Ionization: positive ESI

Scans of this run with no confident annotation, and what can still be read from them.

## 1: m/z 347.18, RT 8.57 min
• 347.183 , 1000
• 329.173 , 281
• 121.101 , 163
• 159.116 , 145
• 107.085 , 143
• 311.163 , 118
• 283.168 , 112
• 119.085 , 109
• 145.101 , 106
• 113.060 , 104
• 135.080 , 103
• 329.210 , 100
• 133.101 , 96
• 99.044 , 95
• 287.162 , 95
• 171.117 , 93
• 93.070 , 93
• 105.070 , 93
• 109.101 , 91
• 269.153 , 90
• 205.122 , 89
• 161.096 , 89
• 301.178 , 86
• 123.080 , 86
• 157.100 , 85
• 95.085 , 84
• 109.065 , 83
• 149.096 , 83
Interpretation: Low-mass fragments fit 171.117 C13H15+, 159.116 C12H15+, 157.100 C12H13+, 149.096 C10H13O+, 135.080 C9H11O+, 123.080 C8H11O+, 119.085 C9H11+, 113.060 C6H9O2+, 109.101 C8H13+, 109.065 C7H9O+, 107.085 C8H11+, 105.070 C8H9+, 99.044 C5H7O2+, 95.085 C7H11+, 93.070 C7H9+. No confident formula. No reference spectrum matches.

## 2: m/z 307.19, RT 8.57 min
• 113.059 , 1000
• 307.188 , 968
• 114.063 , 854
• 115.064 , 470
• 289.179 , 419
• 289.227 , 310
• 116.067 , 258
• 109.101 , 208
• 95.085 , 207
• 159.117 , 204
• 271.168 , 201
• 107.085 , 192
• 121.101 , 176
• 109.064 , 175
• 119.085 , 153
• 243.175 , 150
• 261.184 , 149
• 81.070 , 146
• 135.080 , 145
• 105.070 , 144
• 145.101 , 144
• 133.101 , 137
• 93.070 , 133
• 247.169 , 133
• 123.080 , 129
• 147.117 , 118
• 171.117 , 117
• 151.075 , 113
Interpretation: Low-mass fragments fit 171.117 C13H15+, 159.117 C12H15+, 151.075 C9H11O2+, 147.117 C11H15+, 135.080 C9H11O+, 123.080 C8H11O+, 119.085 C9H11+, 113.059 C6H9O2+, 109.101 C8H13+, 109.064 C7H9O+, 107.085 C8H11+, 105.070 C8H9+, 95.085 C7H11+, 93.070 C7H9+, 81.070 C6H9+. No confident formula. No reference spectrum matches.

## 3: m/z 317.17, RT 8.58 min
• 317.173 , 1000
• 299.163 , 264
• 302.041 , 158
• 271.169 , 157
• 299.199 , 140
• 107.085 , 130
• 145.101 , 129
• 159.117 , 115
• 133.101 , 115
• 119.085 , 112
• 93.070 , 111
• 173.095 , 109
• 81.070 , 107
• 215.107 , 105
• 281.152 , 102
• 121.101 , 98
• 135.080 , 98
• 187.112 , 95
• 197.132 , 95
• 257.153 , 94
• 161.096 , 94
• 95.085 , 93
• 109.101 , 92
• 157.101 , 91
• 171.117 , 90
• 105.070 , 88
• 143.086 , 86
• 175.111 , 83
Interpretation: Low-mass fragments fit 143.086 C11H11+, 135.080 C9H11O+, 119.085 C9H11+, 109.101 C8H13+, 107.085 C8H11+, 105.070 C8H9+, 95.085 C7H11+, 93.070 C7H9+, 81.070 C6H9+. No confident formula. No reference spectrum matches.

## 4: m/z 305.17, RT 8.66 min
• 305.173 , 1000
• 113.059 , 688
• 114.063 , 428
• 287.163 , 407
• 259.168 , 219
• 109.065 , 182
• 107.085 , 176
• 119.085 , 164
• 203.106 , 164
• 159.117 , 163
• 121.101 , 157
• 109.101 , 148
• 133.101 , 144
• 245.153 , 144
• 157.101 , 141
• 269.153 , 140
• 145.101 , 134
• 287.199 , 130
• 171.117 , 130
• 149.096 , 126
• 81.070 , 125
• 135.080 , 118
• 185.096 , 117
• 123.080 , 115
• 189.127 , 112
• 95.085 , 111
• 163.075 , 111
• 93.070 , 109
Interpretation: Low-mass fragments fit 159.117 C12H15+, 149.096 C10H13O+, 135.080 C9H11O+, 123.080 C8H11O+, 113.059 C6H9O2+, 109.101 C8H13+, 109.065 C7H9O+, 107.085 C8H11+, 95.085 C7H11+, 93.070 C7H9+, 81.070 C6H9+. No confident formula. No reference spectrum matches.

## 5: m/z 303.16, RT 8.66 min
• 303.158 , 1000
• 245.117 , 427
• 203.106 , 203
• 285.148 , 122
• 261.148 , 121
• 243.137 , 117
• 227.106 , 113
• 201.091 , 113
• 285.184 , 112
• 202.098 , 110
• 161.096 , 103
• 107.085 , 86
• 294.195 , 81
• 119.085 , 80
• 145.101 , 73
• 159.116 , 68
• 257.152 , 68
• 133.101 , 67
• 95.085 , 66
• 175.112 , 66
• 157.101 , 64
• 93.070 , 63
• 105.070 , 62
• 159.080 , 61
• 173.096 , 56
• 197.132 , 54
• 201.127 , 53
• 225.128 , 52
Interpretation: Low-mass fragments fit 159.116 C12H15+, 157.101 C12H13+, 119.085 C9H11+, 107.085 C8H11+, 105.070 C8H9+, 95.085 C7H11+, 93.070 C7H9+. No confident formula. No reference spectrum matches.

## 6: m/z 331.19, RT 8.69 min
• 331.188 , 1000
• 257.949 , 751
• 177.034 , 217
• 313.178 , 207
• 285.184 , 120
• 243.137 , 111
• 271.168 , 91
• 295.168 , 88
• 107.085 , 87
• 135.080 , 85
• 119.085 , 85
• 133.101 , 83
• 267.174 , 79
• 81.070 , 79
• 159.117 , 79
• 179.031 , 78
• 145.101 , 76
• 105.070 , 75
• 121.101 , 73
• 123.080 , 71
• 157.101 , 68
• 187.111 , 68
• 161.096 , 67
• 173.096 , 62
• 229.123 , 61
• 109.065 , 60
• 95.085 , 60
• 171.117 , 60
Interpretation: Low-mass fragments fit 171.117 C13H15+, 159.117 C12H15+, 157.101 C12H13+, 135.080 C9H11O+, 123.080 C8H11O+, 119.085 C9H11+, 109.065 C7H9O+, 107.085 C8H11+, 105.070 C8H9+, 95.085 C7H11+, 81.070 C6H9+. No confident formula. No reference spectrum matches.

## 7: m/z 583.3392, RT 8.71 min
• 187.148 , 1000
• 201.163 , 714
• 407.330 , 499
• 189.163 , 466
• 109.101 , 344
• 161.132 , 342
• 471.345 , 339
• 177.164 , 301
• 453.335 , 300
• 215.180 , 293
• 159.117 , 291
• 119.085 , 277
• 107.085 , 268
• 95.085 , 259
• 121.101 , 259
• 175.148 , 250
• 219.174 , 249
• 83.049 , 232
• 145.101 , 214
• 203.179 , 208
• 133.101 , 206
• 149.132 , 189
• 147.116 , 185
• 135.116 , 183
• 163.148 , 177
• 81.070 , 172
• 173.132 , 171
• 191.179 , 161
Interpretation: Low-mass fragments fit 173.132 C13H17+, 163.148 C12H19+, 161.132 C12H17+, 159.117 C12H15+, 149.132 C11H17+, 147.116 C11H15+, 135.116 C10H15+, 119.085 C9H11+, 109.101 C8H13+, 107.085 C8H11+, 95.085 C7H11+, 83.049 C5H7O+, 81.070 C6H9+. No confident formula. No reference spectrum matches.

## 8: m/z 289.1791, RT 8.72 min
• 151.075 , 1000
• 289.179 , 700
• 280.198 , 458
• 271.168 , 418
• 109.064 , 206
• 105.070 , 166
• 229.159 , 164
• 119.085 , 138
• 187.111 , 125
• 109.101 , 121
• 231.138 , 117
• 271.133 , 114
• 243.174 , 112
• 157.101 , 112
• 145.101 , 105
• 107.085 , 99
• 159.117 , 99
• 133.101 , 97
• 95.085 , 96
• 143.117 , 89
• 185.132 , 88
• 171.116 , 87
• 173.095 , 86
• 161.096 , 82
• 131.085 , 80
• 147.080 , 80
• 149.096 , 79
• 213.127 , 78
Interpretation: Low-mass fragments fit 171.116 C13H15+, 159.117 C12H15+, 157.101 C12H13+, 149.096 C10H13O+, 143.117 C7H15N2O+, 131.085 C10H11+, 119.085 C9H11+, 109.101 C8H13+, 109.064 C7H9O+, 107.085 C8H11+, 105.070 C8H9+, 95.085 C7H11+. No confident formula. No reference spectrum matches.

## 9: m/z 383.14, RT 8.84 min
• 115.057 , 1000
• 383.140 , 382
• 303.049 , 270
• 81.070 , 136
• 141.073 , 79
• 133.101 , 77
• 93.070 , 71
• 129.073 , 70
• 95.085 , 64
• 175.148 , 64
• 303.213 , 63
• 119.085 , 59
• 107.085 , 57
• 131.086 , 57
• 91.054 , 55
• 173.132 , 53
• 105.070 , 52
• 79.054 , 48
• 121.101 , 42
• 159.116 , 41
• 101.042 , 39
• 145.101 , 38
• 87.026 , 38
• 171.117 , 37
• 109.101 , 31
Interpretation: Low-mass fragments fit 173.132 C13H17+, 131.086 C10H11+, 119.085 C9H11+, 107.085 C8H11+, 105.070 C8H9+, 95.085 C7H11+, 93.070 C7H9+, 91.054 C7H7+, 81.070 C6H9+. No confident formula. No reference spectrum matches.

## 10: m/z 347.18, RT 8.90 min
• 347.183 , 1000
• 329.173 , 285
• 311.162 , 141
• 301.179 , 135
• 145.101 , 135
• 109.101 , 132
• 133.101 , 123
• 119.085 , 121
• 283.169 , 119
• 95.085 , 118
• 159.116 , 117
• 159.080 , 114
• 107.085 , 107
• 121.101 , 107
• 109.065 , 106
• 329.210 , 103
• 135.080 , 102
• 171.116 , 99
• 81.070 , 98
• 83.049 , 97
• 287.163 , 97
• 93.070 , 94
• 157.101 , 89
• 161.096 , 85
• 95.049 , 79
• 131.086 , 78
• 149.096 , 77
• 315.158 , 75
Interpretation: Low-mass fragments fit 171.116 C13H15+, 159.116 C12H15+, 157.101 C12H13+, 149.096 C10H13O+, 131.086 C10H11+, 119.085 C9H11+, 109.101 C8H13+, 109.065 C7H9O+, 107.085 C8H11+, 95.085 C7H11+, 95.049 C6H7O+, 93.070 C7H9+, 83.049 C5H7O+, 81.070 C6H9+. No confident formula. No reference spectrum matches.

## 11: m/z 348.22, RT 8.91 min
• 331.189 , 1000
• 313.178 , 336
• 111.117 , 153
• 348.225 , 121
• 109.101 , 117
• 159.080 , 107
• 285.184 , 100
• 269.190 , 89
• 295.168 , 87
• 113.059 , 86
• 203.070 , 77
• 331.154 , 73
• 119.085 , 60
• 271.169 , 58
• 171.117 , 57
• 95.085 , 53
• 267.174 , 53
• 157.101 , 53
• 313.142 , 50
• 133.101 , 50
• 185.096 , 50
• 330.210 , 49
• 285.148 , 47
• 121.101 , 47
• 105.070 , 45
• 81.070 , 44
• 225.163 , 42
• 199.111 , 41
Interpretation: Low-mass fragments fit 171.117 C13H15+, 157.101 C12H13+, 119.085 C9H11+, 113.059 C6H9O2+, 111.117 C8H15+, 109.101 C8H13+, 95.085 C7H11+. No confident formula. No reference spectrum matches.

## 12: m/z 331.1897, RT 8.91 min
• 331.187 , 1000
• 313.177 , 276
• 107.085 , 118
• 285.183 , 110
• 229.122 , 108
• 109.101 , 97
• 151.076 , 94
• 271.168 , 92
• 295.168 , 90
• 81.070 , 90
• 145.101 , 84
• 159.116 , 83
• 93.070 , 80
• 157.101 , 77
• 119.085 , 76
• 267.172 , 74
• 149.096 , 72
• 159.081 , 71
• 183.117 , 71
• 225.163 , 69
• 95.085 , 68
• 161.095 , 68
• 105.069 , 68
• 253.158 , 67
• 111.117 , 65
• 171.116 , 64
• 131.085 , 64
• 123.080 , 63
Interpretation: Low-mass fragments fit 171.116 C13H15+, 159.116 C12H15+, 157.101 C12H13+, 151.076 C9H11O2+, 149.096 C10H13O+, 131.085 C10H11+, 123.080 C8H11O+, 119.085 C9H11+, 111.117 C8H15+, 109.101 C8H13+, 107.085 C8H11+, 105.069 C8H9+, 95.085 C7H11+, 93.070 C7H9+, 81.070 C6H9+. No confident formula. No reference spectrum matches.

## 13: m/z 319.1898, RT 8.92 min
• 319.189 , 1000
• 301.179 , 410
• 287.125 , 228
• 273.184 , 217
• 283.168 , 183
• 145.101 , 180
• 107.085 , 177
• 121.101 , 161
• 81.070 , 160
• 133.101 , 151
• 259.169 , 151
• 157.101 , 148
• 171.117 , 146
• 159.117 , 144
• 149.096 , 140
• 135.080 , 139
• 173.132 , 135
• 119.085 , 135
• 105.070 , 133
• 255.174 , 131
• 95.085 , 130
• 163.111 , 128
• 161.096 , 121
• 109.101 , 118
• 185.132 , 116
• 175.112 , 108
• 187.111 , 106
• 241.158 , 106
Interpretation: Low-mass fragments fit 173.132 C13H17+, 171.117 C13H15+, 163.111 C11H15O+, 159.117 C12H15+, 157.101 C12H13+, 149.096 C10H13O+, 135.080 C9H11O+, 119.085 C9H11+, 109.101 C8H13+, 107.085 C8H11+, 105.070 C8H9+, 95.085 C7H11+, 81.070 C6H9+. No confident formula. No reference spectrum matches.

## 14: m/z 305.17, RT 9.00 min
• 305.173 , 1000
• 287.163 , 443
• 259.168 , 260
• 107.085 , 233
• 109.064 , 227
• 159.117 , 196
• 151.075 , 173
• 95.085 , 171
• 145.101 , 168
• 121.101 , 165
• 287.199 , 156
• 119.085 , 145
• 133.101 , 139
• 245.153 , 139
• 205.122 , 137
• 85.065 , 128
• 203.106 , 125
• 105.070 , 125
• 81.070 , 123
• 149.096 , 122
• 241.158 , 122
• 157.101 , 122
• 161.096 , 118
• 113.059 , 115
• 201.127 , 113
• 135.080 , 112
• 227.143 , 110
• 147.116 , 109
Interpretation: Low-mass fragments fit 149.096 C10H13O+, 147.116 C11H15+, 135.080 C9H11O+, 119.085 C9H11+, 113.059 C6H9O2+, 109.064 C7H9O+, 107.085 C8H11+, 105.070 C8H9+, 95.085 C7H11+, 85.065 C5H9O+, 81.070 C6H9+. No confident formula. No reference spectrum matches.

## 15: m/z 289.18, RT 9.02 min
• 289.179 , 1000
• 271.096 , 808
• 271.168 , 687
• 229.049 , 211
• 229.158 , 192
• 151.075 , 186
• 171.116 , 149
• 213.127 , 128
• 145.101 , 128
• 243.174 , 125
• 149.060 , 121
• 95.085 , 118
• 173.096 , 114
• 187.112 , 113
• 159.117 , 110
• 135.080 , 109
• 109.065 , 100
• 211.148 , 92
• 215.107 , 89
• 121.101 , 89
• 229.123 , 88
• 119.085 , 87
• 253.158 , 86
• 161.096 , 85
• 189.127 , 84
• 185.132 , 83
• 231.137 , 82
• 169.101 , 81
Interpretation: Low-mass fragments fit 171.116 C13H15+, 169.101 C13H13+, 159.117 C12H15+, 135.080 C9H11O+, 119.085 C9H11+, 109.065 C7H9O+, 95.085 C7H11+. No confident formula. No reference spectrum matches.

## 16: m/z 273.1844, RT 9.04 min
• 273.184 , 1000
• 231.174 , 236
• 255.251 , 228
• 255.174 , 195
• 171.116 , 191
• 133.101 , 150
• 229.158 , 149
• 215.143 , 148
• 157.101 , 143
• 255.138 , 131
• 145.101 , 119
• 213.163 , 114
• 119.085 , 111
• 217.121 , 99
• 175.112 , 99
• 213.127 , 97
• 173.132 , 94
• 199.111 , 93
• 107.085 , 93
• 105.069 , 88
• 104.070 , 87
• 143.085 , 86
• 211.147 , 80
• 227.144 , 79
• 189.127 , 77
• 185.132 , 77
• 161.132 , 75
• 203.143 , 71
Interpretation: Low-mass fragments fit 173.132 C13H17+, 171.116 C13H15+, 161.132 C12H17+, 157.101 C12H13+, 143.085 C11H11+, 119.085 C9H11+, 107.085 C8H11+. No confident formula. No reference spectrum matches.

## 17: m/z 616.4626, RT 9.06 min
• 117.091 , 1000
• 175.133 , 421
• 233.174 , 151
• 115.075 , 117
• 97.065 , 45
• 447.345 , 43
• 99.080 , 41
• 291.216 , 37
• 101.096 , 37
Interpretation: Low-mass fragments fit 117.091 C6H13O2+, 115.075 C6H11O2+. No confident formula. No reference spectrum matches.

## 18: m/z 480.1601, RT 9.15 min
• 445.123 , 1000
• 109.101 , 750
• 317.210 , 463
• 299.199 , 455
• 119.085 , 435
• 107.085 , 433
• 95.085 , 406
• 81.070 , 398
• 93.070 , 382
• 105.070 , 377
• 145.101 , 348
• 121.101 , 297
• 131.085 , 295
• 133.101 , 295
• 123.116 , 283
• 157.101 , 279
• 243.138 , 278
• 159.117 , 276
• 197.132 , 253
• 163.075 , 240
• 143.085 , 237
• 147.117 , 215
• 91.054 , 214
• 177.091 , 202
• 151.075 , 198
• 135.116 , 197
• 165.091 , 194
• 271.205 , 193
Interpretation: Low-mass fragments fit 159.117 C12H15+, 157.101 C12H13+, 147.117 C11H15+, 143.085 C11H11+, 135.116 C10H15+, 131.085 C10H11+, 123.116 C9H15+, 119.085 C9H11+, 109.101 C8H13+, 107.085 C8H11+, 105.070 C8H9+, 95.085 C7H11+, 93.070 C7H9+, 91.054 C7H7+, 81.070 C6H9+. Often a marker: 91.054 (benzyl or tropylium); isomers are possible. No confident formula. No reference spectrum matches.

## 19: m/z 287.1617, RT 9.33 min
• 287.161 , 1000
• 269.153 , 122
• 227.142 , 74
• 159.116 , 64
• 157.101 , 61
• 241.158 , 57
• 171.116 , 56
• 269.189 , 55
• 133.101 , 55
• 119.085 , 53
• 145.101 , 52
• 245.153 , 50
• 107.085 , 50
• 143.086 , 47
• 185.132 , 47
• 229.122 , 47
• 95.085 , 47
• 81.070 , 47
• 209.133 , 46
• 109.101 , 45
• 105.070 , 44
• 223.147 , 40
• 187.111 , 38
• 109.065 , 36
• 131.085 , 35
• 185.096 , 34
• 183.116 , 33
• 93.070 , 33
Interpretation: Low-mass fragments fit 159.116 C12H15+, 131.085 C10H11+, 119.085 C9H11+, 109.101 C8H13+, 109.065 C7H9O+, 107.085 C8H11+, 105.070 C8H9+, 95.085 C7H11+, 93.070 C7H9+, 81.070 C6H9+. No confident formula. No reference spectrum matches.
